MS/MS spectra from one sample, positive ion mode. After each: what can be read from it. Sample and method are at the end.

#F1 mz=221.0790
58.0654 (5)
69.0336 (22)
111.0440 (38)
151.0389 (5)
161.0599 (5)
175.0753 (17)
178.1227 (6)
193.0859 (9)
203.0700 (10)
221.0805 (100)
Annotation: Best ion formula, uncertain: C12H13O4+. Eluted at 0.9 min.
Fragment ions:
  69.0336 C4H5O+
  111.0440 C6H7O2+
  151.0389 C8H7O3+ (loss of C4H6O)
  161.0599 C10H9O2+ (loss of C2H4O2)
  175.0753 C11H11O2+ (loss of CH2O2)
  193.0859 C11H13O3+ (loss of CO)
  203.0700 C12H11O3+ (loss of H2O)
  221.0805 C12H13O4+ (precursor)

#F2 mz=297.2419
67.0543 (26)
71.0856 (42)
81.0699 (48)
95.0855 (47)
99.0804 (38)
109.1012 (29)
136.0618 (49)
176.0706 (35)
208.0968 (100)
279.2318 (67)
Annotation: Composition C18H33O3+; not identified further. Eluted at 1.0 min.
Fragment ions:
  67.0543 C5H7+
  71.0856 C5H11+
  81.0699 C6H9+
  95.0855 C7H11+
  99.0804 C6H11O+
  109.1012 C8H13+
  279.2318 C18H31O2+ (loss of H2O)

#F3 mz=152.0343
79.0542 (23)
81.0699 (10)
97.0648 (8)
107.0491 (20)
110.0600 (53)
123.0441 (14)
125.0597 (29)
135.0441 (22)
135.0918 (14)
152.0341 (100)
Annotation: No confident formula. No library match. Eluted at 1.0 min.

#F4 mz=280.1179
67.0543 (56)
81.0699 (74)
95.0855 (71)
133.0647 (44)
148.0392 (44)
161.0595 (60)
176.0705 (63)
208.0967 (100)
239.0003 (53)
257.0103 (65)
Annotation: Ion C14H18NO5+, likely [M+H]+ of C14H17NO5; structure open. Eluted at 1.0 min.
Ranked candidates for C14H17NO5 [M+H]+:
  C=C1C(O)C2(C(=O)N1OC)C(=CCC)C=CC(=O)C2O 43%
  CCC=C1C=CC(=O)C(O)C12C(=O)N(OC)C1(C)OC21 7%
  other 50%
Fragment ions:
  67.0543 C5H7+
  81.0699 C6H9+
  95.0855 C7H11+
  133.0647 C9H9O+
  148.0392 C8H6NO2+
  161.0595 C10H9O2+
  176.0705 C10H10NO2+
  208.0967 C11H14NO3+ (loss of C3H4O2)

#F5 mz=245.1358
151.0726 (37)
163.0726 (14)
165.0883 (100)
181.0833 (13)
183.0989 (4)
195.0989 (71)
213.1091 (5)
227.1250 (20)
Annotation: Best ion formula, uncertain: C8H17N6O3+. Eluted at 1.0 min.
Ranked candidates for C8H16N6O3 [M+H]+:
  COCNc1nc(NCO)nc(NCOC)n1 30%
  COCN(COC)c1nc(N)nc(NCO)n1 18%
  other 52%
Fragment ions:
  163.0726 C6H7N6+ (loss of C2H10O3)
  165.0883 C6H9N6+ (loss of C2H8O3)
  181.0833 C6H9N6O+ (loss of C2H8O2)
  183.0989 C6H11N6O+ (loss of C2H6O2)
  195.0989 C7H11N6O+ (loss of CH6O2)
  213.1091 C7H13N6O2+ (loss of CH4O)
  227.1250 C8H15N6O2+ (loss of H2O)

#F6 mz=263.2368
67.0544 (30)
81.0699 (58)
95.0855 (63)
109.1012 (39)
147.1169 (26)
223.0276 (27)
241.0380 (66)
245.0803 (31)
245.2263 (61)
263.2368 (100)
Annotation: Composition C18H31O+; not identified further. Eluted at 1.0 min.
Fragment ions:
  67.0544 C5H7+
  81.0699 C6H9+
  95.0855 C7H11+
  109.1012 C8H13+
  147.1169 C11H15+
  245.2263 C18H29+ (loss of H2O)
  263.2368 C18H31O+ (precursor)

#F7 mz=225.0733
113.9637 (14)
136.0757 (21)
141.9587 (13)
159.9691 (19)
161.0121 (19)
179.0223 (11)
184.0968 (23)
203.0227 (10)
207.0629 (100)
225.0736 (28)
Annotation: Composition C9H14NaO5+; not identified further. Another ion of the same compound would help confirm this. Eluted at 1.1 min.

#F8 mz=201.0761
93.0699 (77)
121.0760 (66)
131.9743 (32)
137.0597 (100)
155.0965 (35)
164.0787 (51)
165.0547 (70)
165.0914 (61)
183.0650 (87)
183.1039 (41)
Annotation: Best ion formula, uncertain: C9H13O5+. Eluted at 1.1 min.

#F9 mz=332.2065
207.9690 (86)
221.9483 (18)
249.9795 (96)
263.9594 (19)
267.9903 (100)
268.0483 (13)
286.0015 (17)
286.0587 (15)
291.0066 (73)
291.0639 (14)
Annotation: Best ion formula, uncertain: C16H30NO6+. This scan alone may not settle the call. Much of the strong signal is not assigned to this ion. Eluted at 1.1 min.

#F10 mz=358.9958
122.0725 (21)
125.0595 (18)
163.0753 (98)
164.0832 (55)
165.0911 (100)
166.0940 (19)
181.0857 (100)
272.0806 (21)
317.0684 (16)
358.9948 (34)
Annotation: Small ions: 125.0595 C7H9O2+. No confident formula. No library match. Eluted at 1.1 min.

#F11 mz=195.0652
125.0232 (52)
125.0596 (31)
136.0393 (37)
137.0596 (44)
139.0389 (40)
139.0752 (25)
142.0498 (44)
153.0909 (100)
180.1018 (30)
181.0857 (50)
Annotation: Ion C10H11O4+, likely [M+H]+ of C10H10O4; structure open. Eluted at 1.1 min.
Fragment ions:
  125.0232 C6H5O3+ (loss of C4H6O)
  125.0596 C7H9O2+ (loss of C3H2O2)
  137.0596 C8H9O2+ (loss of C2H2O2)
  139.0389 C7H7O3+ (loss of C3H4O)
  139.0752 C8H11O2+ (loss of C2O2)

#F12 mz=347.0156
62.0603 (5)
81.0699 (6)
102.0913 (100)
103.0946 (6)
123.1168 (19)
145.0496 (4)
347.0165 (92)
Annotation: Small ions: 123.1168 C9H15+, 102.0913 C5H12NO+, 81.0699 C6H9+, 62.0603 C2H8NO+. Tentative formulas, best first: C13H17BrClN2O2+ (score 0.11, explains 76%). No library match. Eluted at 1.1 min.

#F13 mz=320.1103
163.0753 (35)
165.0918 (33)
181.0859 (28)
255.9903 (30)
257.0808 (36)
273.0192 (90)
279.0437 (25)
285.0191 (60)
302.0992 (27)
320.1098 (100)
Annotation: Composition C14H19NNaO6+; not identified further. This scan alone may not settle the call. Eluted at 1.1 min.

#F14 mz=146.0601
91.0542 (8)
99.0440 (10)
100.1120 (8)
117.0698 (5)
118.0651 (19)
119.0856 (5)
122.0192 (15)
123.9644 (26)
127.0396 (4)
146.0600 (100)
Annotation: Composition C9H8NO+; not identified further. This scan alone may not settle the call. Eluted at 1.1 min.

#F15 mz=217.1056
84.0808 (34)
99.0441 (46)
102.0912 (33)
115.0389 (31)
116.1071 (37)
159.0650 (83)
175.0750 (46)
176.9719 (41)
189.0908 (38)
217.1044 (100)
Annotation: Small ions: 159.0650 C7H11O4+, 115.0389 C5H7O3+, 99.0441 C5H7O2+, 84.0808 C5H10N+. No confident formula. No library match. Eluted at 1.1 min.

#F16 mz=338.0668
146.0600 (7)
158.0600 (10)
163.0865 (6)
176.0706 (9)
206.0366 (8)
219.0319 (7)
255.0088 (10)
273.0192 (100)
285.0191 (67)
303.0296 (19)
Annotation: Ion C12H18Cl2N3O4+, likely [M+NH4]+ of C12H14Cl2N2O4; structure open. Eluted at 1.2 min.
Ranked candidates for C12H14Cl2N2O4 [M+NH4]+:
  NC(=O)c1ccc(C(O)C(CO)NC(=O)C(Cl)Cl)cc1 18%
  O=CNc1ccc(C(O)C(CO)NC(=O)C(Cl)Cl)cc1 (in silico) 12%
  other 70%
Fragment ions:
  146.0600 C9H8NO+
  158.0600 C10H8NO+
  163.0865 C9H11N2O+
  176.0706 C10H10NO2+
  206.0366 C11H9ClNO+
  219.0319 C11H8ClN2O+
  255.0088 C11H9Cl2N2O+ (loss of CH9NO3)
  273.0192 C11H11Cl2N2O2+ (loss of CH7NO2)
  285.0191 C12H11Cl2N2O2+ (loss of 2 H2O + NH3)
  303.0296 C12H13Cl2N2O3+ (loss of H2O + NH3)

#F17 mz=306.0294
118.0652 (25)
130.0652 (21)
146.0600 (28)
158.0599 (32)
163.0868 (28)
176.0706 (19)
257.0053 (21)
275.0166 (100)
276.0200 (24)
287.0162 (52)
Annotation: Small ions: 130.0652 C9H8N+, 118.0652 C8H8N+. No confident formula. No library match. Eluted at 1.2 min.

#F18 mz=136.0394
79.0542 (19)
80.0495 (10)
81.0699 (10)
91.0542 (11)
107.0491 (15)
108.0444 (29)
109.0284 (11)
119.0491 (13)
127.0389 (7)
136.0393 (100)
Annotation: Composition C7H6NO2+; not identified further. Eluted at 1.2 min.

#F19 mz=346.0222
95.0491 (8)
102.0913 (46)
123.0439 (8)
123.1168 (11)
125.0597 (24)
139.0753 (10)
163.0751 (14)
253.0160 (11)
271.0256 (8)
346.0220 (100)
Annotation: Small ions: 139.0753 C8H11O2+, 125.0597 C7H9O2+, 123.1168 C9H15+, 123.0439 C7H7O2+, 102.0913 C5H12NO+, 95.0491 C6H7O+. No confident formula. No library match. Eluted at 1.2 min.

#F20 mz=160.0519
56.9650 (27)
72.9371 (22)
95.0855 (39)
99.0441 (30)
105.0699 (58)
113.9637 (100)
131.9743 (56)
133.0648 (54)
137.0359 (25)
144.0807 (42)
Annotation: Small ions: 95.0855 C7H11+. No confident formula. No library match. Eluted at 1.2 min.

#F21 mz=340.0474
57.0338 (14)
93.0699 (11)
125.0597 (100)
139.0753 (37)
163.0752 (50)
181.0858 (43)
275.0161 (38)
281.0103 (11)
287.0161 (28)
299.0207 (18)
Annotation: Small ions: 125.0597 C7H9O2+, 93.0699 C7H9+, 57.0338 C3H5O+. No confident formula. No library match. Eluted at 1.3 min.

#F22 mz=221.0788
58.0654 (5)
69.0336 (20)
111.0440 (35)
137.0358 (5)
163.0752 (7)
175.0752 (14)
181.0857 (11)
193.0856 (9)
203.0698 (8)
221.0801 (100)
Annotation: Possibly a dimer of the ion at 111.0440. Small ions: 111.0440 C6H7O2+, 69.0336 C4H5O+, 58.0654 C3H8N+. No confident formula. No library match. Eluted at 1.3 min.

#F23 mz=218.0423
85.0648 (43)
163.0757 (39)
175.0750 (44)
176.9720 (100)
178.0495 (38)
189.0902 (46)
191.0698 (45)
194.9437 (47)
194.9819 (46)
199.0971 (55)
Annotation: Composition C9H9NNaO4+; not identified further. This scan alone may not settle the call. Eluted at 1.3 min.

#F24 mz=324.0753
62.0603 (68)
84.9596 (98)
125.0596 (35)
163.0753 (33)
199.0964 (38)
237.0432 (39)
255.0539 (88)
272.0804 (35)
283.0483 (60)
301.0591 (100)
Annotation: Likely calcium adduct ion: CaC13H18NO6+. Eluted at 1.3 min.

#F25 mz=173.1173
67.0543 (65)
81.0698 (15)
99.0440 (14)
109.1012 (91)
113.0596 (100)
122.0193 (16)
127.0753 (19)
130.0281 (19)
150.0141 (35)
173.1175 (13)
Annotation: Neutral losses: C2H6O to 127.0753, CH2O2 + H2O to 109.1012. Small ions: 127.0753 C7H11O2+, 113.0596 C6H9O2+, 109.1012 C8H13+, 99.0440 C5H7O2+, 81.0698 C6H9+, 67.0543 C5H7+. No confident formula. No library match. Eluted at 1.3 min.

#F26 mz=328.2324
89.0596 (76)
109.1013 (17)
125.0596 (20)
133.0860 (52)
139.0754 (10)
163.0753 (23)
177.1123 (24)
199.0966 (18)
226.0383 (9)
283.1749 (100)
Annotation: Tentatively CCOCCOCCOCCOCCOCCOCCO (C14H30O7, [M+NH4]+). Eluted at 1.4 min.
Ranked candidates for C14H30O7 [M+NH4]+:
  CCOCCOCCOCCOCCOCCOCCO 56%
  other 44%
Fragment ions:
  89.0596 C4H9O2+
  109.1013 C8H13+
  125.0596 C7H9O2+
  133.0860 C6H13O3+
  139.0754 C8H11O2+
  163.0753 C10H11O2+
  177.1123 C8H17O4+
  283.1749 C12H27O7+ (loss of C2H7N)

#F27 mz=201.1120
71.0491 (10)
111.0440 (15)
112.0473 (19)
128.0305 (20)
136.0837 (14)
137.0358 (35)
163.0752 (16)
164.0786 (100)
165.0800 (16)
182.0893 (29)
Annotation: Best ion formula, uncertain: C10H17O4+. Eluted at 1.4 min.

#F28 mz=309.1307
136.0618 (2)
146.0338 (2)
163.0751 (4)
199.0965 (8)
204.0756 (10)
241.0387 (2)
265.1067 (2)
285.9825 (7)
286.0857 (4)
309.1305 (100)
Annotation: Ion C14H22NaO6+, likely [M+Na]+ of C14H22O6; structure open. This scan alone may not settle the call. Eluted at 1.4 min.
Fragment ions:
  146.0338 C7H7NaO2+•
  163.0751 C10H11O2+
  199.0965 C10H15O4+
  204.0756 C10H13NaO3+•
  309.1305 C14H22NaO6+ (precursor)

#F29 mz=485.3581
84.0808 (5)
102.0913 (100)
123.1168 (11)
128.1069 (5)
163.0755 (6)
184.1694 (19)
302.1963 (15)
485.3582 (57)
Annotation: [M+H]+ of C26H48N2O6, probably CC1(C)CC(OC(=O)CCC(=O)OC2CC(C)(C)N(CCO)C(C)(C)C2)CC(C)(C)N1CCO. Eluted at 1.4 min.
Ranked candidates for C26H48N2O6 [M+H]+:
  CC1(C)CC(OC(=O)CCC(=O)OC2CC(C)(C)N(CCO)C(C)(C)C2)CC(C)(C)N1CCO 72%
  CCON1C(C)(C)CC(OC(=O)CCC(=O)OC2CC(C)(C)N(OCC)C(C)(C)C2)CC1(C)C 4%
  other 24%
Fragment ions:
  84.0808 C5H10N+ tetrahydropyridinium (piperidine type)
  102.0913 C5H12NO+
  123.1168 C9H15+
  128.1069 C7H14NO+
  163.0755 C10H11O2+
  184.1694 C11H22NO+
  302.1963 C15H28NO5+
  485.3582 C26H49N2O6+ (precursor)

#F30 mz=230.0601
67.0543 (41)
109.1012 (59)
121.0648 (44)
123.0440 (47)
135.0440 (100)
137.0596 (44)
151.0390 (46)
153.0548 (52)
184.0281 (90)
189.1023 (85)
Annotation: Small ions: 153.0548 C8H9O3+, 123.0440 C7H7O2+, 67.0543 C5H7+. No confident formula. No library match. Eluted at 1.4 min.

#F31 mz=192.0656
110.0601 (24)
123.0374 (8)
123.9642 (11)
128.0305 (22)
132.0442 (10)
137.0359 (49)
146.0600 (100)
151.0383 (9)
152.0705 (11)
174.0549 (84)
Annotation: Tentatively (2-oxo-2,3-dihydro-1H-indol-3-yl)acetic acid, O=C(O)CC1C(O)=Nc2ccccc21 (C10H9NO3, [M+H]+). Eluted at 1.4 min.
Ranked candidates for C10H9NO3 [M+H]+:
  (2-oxo-2,3-dihydro-1H-indol-3-yl)acetic acid, O=C(O)CC1C(O)=Nc2ccccc21 58%
  2-(4H-1,4-benzoxazin-2-yl)acetic acid, O=C(O)CC1=CNc2ccccc2O1 6%
  other 36%
Fragment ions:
  110.0601 C6H8NO+ (loss of C4H2O2)
  132.0442 C8H6NO+ (loss of C2H4O2)
  146.0600 C9H8NO+ (loss of CH2O2)
  151.0383 C8H7O3+ (loss of C2H3N)
  174.0549 C10H8NO2+ (loss of H2O)

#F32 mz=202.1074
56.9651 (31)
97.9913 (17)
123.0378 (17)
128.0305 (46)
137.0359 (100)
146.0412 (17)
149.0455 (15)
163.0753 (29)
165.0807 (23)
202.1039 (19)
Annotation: Best ion formula, uncertain: C9H16NO4+. This scan alone may not settle the call. Much of the strong signal is not assigned to this ion. Eluted at 1.4 min.

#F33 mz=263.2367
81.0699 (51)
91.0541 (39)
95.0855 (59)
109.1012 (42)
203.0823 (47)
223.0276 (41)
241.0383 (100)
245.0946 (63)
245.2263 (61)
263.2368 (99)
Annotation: Composition C18H31O+; not identified further. Eluted at 1.4 min.
Fragment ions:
  81.0699 C6H9+
  91.0541 C7H7+
  95.0855 C7H11+
  109.1012 C8H13+
  245.2263 C18H29+ (loss of H2O)
  263.2368 C18H31O+ (precursor)

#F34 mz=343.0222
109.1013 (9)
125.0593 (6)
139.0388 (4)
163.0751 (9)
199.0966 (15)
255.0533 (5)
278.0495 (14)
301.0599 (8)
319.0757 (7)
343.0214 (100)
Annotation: Likely calcium adduct ion: CaC8H16N2O8Cl+. Eluted at 1.4 min.

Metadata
Organism: Alternaria
Instrument: Q Exactive
Preparation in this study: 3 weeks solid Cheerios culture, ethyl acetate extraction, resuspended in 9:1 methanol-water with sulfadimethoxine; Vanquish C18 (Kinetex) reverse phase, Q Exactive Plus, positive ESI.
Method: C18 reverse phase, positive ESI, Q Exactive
Time: 3 weeks
Material: fungal culture extract
Extract: ethyl acetate
Title: Chemical and Genetic Fungal Diversity
